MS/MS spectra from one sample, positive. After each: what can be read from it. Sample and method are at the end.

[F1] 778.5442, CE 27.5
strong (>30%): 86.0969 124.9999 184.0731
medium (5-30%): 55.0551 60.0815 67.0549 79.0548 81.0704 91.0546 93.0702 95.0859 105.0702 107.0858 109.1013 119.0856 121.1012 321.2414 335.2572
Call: Low-mass fragments fit 121.1012 C9H13+, 119.0856 C9H11+, 109.1013 C8H13+, 107.0858 C8H11+, 105.0702 C8H9+, 95.0859 C7H11+, 93.0702 C7H9+, 91.0546 C7H7+, 86.0969 C5H12N+, 81.0704 C6H9+, 79.0548 C6H7+, 67.0549 C5H7+.

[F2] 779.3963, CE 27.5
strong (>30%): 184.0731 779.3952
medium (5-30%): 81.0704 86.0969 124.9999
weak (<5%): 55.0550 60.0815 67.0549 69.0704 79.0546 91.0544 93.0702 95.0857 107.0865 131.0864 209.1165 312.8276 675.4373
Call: Low-mass fragments fit 95.0857 C7H11+, 93.0702 C7H9+, 91.0544 C7H7+, 86.0969 C5H12N+, 81.0704 C6H9+, 79.0546 C6H7+, 69.0704 C5H9+, 67.0549 C5H7+, 60.0815 C3H10N+.

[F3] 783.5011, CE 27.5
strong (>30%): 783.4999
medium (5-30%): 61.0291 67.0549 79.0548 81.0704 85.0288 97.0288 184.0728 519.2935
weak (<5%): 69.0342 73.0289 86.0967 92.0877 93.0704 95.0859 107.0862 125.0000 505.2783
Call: Low-mass fragments fit 107.0862 C8H11+, 97.0288 C5H5O2+, 95.0859 C7H11+, 93.0704 C7H9+, 86.0967 C5H12N+, 85.0288 C4H5O2+, 81.0704 C6H9+, 79.0548 C6H7+, 73.0289 C3H5O2+, 69.0342 C4H5O+, 67.0549 C5H7+.

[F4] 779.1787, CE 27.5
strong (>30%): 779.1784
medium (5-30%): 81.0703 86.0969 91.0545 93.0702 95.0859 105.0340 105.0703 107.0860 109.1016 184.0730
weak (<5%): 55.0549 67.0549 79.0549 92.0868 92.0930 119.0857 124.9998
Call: Low-mass fragments fit 119.0857 C9H11+, 109.1016 C8H13+, 107.0860 C8H11+, 105.0703 C8H9+, 95.0859 C7H11+, 93.0702 C7H9+, 91.0545 C7H7+, 86.0969 C5H12N+, 81.0703 C6H9+, 79.0549 C6H7+, 67.0549 C5H7+, 55.0549 C4H7+. Possible markers: 91.0545 (benzyl or tropylium).

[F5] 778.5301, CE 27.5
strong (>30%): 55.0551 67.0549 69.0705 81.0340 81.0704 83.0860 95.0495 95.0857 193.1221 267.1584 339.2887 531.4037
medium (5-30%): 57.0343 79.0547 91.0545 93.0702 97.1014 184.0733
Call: Low-mass fragments fit 97.1014 C7H13+, 95.0857 C7H11+, 95.0495 C6H7O+, 93.0702 C7H9+, 91.0545 C7H7+, 83.0860 C6H11+, 81.0704 C6H9+, 81.0340 C5H5O+, 79.0547 C6H7+, 69.0705 C5H9+, 67.0549 C5H7+. Possible markers: 91.0545 (benzyl or tropylium).

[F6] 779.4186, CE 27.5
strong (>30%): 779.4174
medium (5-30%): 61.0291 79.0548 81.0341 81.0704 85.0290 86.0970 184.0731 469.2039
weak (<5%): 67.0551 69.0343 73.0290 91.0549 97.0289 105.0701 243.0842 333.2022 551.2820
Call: Low-mass fragments fit 105.0701 C8H9+, 97.0289 C5H5O2+, 91.0549 C7H7+, 86.0970 C5H12N+, 85.0290 C4H5O2+, 81.0704 C6H9+, 81.0341 C5H5O+, 79.0548 C6H7+, 73.0290 C3H5O2+. Possible markers: 91.0549 (benzyl or tropylium).

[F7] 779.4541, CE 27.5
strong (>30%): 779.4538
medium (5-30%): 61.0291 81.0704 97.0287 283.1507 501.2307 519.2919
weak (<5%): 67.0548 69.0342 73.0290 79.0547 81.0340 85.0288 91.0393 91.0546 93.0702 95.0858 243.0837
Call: C40H68NaO13+; most likely C40H68O13 as [M+Na]+. No structure assigned. (p = 0.81).
Annotated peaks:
  779.4538: C40H68NaO13+ precursor
  519.2919: C27H44NaO8+
  501.2307: C22H38NaO11+
  243.0837: C9H16NaO6+
  97.0287: C5H5O2+
  95.0858: C7H11+
  93.0702: C7H9+
  91.0546: C7H7+
  91.0393: C3H7O3+
  85.0288: C4H5O2+
  81.0704: C6H9+
  81.0340: C5H5O+
  79.0547: C6H7+
  73.0290: C3H5O2+
  69.0342: C4H5O+
  67.0548: C5H7+
  61.0291: C2H5O2+

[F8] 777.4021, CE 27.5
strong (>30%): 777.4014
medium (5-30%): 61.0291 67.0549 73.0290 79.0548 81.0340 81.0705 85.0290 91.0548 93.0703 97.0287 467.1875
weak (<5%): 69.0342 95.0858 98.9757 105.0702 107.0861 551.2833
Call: Low-mass fragments fit 107.0861 C8H11+, 105.0702 C8H9+, 97.0287 C5H5O2+, 95.0858 C7H11+, 93.0703 C7H9+, 91.0548 C7H7+, 85.0290 C4H5O2+, 81.0705 C6H9+, 81.0340 C5H5O+, 79.0548 C6H7+, 73.0290 C3H5O2+, 69.0342 C4H5O+, 67.0549 C5H7+, 61.0291 C2H5O2+. Possible markers: 91.0548 (benzyl or tropylium).

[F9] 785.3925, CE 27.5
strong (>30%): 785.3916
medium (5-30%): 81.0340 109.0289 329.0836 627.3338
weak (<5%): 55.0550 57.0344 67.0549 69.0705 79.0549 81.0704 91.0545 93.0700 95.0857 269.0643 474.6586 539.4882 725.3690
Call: Low-mass fragments fit 109.0289 C6H5O2+, 95.0857 C7H11+, 93.0700 C7H9+, 91.0545 C7H7+, 81.0704 C6H9+, 81.0340 C5H5O+, 79.0549 C6H7+, 69.0705 C5H9+, 67.0549 C5H7+.

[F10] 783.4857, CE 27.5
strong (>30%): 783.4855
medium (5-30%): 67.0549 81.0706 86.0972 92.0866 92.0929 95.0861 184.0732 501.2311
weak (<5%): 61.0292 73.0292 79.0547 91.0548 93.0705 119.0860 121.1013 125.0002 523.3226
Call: Low-mass fragments fit 121.1013 C9H13+, 119.0860 C9H11+, 95.0861 C7H11+, 93.0705 C7H9+, 91.0548 C7H7+, 79.0547 C6H7+, 67.0549 C5H7+. Possible markers: 91.0548 (benzyl or tropylium).

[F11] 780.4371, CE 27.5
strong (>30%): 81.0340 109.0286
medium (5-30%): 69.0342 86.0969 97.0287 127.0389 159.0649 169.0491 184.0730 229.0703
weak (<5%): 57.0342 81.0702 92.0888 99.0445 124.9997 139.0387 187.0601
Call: C37H66NO16+; most likely C37H62O16 as [M+NH4]+. No structure assigned. Class: Saccharolipids. (p = 0.75).
Chance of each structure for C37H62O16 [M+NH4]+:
  CC(C)CC(=O)OC1C(CO)OC(OC2(CO)OC(CO)C(OC(=O)CC(C)C)C2OC(=O)CC(C)C)C(OC(=O)CC(C)C)C1OC(=O)CC(C)C, p=20%
  CC(C)CC(=O)OCC1OC(CO)(OC2OC(CO)C(OC(=O)CC(C)C)C(O)C2OC(=O)CC(C)C)C(OC(=O)CC(C)C)C1OC(=O)CC(C)C, p=8%
  CCC(C)C(=O)OC1C(COC(=O)CC(C)C)OC(COC(=O)CC(C)C)(OC2OC(CO)C(O)C(O)C2OC(=O)CC(C)C)C1OC(=O)CC(C)C, p=6%
  CCC(C)C(=O)OCC1(OC2OC(CO)C(O)C(O)C2OC(=O)CC(C)C)OC(COC(=O)CC(C)C)C(OC(=O)CC(C)C)C1OC(=O)CC(C)C, p=4%
  CC(C)CC(=O)OCC1OC(COC(=O)CC(C)C)(OC2OC(CO)C(O)C(OC(=O)CC(C)C)C2O)C(OC(=O)CC(C)C)C1OC(=O)CC(C)C, p=4%
  none of these, p=58%
Annotated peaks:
  229.0703: C10H13O6+
  184.0730: C9H12O4+•
  169.0491: C8H9O4+
  159.0649: C7H11O4+
  127.0389: C6H7O3+
  109.0286: C6H5O2+
  97.0287: C5H5O2+
  81.0340: C5H5O+
  69.0342: C4H5O+

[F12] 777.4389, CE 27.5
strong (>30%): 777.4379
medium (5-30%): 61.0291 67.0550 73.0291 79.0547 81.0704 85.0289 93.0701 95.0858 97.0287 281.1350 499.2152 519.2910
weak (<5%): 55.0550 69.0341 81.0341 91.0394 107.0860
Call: Low-mass fragments fit 107.0860 C8H11+, 97.0287 C5H5O2+, 95.0858 C7H11+, 93.0701 C7H9+, 91.0394 C3H7O3+, 85.0289 C4H5O2+, 81.0704 C6H9+, 81.0341 C5H5O+, 79.0547 C6H7+, 73.0291 C3H5O2+, 69.0341 C4H5O+, 61.0291 C2H5O2+.

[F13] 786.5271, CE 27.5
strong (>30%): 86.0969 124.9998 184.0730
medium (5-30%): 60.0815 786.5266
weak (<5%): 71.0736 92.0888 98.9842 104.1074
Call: Probably PC 34:4;O2, C42H76NO10P, as [M+H]+. (p = 0.80).
Annotated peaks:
  786.5266: C42H77NO10P+ precursor
  184.0730: C5H15NO4P+
  124.9998: C2H6O4P+
  104.1074: C5H14NO+
  86.0969: C5H12N+
  60.0815: C3H10N+

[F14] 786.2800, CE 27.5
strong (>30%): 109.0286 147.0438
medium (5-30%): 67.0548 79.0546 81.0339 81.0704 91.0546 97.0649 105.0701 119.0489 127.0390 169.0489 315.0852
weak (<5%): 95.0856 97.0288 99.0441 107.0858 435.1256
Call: Tentative composition C35H48NO19+. (p = 0.72).
Annotated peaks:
  169.0489: C8H9O4+
  147.0438: C9H7O2+
  127.0390: C6H7O3+
  119.0489: C8H7O+
  109.0286: C6H5O2+
  107.0858: C8H11+
  105.0701: C8H9+
  99.0441: C5H7O2+
  97.0649: C6H9O+
  97.0288: C5H5O2+
  95.0856: C7H11+
  91.0546: C7H7+
  81.0704: C6H9+
  81.0339: C5H5O+
  79.0546: C6H7+
  67.0548: C5H7+

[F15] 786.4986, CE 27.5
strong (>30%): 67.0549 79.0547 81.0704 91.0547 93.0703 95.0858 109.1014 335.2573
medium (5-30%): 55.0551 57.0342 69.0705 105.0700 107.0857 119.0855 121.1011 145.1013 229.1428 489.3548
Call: Tentative composition C41H72NO13+. (p = 0.56).
Annotated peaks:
  335.2573: C21H35O3+
  229.1428: C12H21O4+
  145.1013: C11H13+
  121.1011: C9H13+
  119.0855: C9H11+
  109.1014: C8H13+
  107.0857: C8H11+
  105.0700: C8H9+
  95.0858: C7H11+
  93.0703: C7H9+
  91.0547: C7H7+
  81.0704: C6H9+
  79.0547: C6H7+
  69.0705: C5H9+
  67.0549: C5H7+
  57.0342: C3H5O+
  55.0551: C4H7+

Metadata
Study organism: Prunus persica
Acquired on: Q Exactive
Title: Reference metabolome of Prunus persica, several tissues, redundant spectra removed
